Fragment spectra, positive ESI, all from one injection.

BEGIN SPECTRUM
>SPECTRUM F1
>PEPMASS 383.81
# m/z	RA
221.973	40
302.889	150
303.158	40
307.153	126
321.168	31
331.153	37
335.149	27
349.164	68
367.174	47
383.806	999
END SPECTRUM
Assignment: Unknown. RT 7.0 min.

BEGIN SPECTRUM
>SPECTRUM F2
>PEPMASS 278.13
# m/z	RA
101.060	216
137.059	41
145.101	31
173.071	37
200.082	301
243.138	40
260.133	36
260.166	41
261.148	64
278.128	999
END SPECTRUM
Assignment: Unknown. RT 7.4 min.

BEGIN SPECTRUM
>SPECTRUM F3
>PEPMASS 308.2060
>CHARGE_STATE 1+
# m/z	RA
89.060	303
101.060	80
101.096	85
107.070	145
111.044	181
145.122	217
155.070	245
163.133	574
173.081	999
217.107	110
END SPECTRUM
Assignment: Low-mass fragments fit 163.133 C8H19O3+, 145.122 C8H17O2+, 107.070 C4H11O3+, 101.096 C6H13O+, 101.060 C5H9O2+, 89.060 C4H9O2+. Often a marker: 89.060 (polyethylene glycol unit); isomers are possible. RT 7.5 min.

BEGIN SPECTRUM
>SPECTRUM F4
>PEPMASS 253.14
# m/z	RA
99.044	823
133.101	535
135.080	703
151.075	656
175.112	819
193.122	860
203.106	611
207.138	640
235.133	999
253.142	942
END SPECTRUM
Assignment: Low-mass fragments fit 99.044 C5H7O2+. RT 7.9 min.

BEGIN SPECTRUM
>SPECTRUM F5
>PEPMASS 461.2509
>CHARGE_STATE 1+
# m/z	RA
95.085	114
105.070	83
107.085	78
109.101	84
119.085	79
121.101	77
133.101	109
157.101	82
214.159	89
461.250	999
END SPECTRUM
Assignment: Low-mass fragments fit 157.101 C12H13+, 121.101 C9H13+, 119.085 C9H11+, 109.101 C8H13+, 107.085 C8H11+, 105.070 C8H9+, 95.085 C7H11+. RT 8.9 min.

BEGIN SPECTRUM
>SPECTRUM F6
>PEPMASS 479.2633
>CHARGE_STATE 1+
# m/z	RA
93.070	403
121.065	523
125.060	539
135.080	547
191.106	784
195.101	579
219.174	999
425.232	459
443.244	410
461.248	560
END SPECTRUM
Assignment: Low-mass fragments fit 125.060 C7H9O2+, 121.065 C8H9O+, 93.070 C7H9+. RT 9.5 min.

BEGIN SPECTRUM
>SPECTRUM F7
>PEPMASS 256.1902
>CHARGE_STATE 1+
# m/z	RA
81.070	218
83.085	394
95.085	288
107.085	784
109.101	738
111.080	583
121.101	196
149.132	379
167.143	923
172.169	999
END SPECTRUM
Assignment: Low-mass fragments fit 172.169 C10H22NO+, 167.143 C11H19O+, 149.132 C11H17+, 121.101 C9H13+, 111.080 C7H11O+, 109.101 C8H13+, 107.085 C8H11+, 95.085 C7H11+, 83.085 C6H11+, 81.070 C6H9+. RT 9.7 min.

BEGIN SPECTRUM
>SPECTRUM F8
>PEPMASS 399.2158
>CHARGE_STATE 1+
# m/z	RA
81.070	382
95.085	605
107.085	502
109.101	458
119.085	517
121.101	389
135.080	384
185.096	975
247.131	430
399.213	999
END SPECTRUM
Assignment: Low-mass fragments fit 121.101 C9H13+, 119.085 C9H11+, 109.101 C8H13+, 107.085 C8H11+, 95.085 C7H11+, 81.070 C6H9+. RT 10.1 min.

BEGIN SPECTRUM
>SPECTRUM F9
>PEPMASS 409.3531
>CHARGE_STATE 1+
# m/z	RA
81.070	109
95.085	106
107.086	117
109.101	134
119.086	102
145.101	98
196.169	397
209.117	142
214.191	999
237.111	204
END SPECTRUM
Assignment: Low-mass fragments fit 119.086 C9H11+, 109.101 C8H13+, 107.086 C8H11+, 95.085 C7H11+, 81.070 C6H9+. RT 10.5 min.

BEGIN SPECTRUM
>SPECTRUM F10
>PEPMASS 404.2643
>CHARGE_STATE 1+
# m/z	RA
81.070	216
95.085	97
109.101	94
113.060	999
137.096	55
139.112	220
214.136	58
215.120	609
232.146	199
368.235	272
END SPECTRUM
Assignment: Low-mass fragments fit 139.112 C9H15O+, 137.096 C9H13O+, 113.060 C6H9O2+, 109.101 C8H13+, 95.085 C7H11+, 81.070 C6H9+. RT 10.6 min.

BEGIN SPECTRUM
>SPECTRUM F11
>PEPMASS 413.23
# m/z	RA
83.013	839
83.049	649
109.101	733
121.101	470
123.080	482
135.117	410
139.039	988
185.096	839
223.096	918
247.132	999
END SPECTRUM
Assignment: Low-mass fragments fit 139.039 C7H7O3+, 135.117 C10H15+, 123.080 C8H11O+, 121.101 C9H13+, 109.101 C8H13+, 83.049 C5H7O+, 83.013 C4H3O2+. RT 10.6 min.

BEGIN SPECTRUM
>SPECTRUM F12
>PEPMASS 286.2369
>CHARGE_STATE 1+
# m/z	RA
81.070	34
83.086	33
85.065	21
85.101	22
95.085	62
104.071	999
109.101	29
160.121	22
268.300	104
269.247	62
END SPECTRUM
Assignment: Low-mass fragments fit 104.071 C4H10NO2+, 95.085 C7H11+. RT 10.7 min.

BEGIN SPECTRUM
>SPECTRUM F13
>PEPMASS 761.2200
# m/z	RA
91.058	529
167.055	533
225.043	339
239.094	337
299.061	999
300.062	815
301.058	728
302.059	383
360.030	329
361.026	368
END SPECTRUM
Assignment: No confident match or formula. RT 11.4 min.

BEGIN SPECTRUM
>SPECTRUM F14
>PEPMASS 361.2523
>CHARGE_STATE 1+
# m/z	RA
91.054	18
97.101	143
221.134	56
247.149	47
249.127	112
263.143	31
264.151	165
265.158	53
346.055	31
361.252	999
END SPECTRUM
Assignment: Low-mass fragments fit 97.101 C7H13+, 91.054 C7H7+. RT 11.9 min.

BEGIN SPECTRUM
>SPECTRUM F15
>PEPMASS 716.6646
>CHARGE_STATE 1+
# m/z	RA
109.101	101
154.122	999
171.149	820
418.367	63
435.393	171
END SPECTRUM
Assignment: Low-mass fragments fit 171.149 C9H19N2O+, 154.122 C9H16NO+, 109.101 C8H13+. RT 12.4 min.

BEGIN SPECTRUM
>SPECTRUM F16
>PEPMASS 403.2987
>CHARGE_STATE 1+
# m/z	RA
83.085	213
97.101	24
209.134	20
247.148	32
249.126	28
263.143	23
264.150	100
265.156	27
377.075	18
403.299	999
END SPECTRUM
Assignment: Low-mass fragments fit 97.101 C7H13+, 83.085 C6H11+. RT 13.0 min.
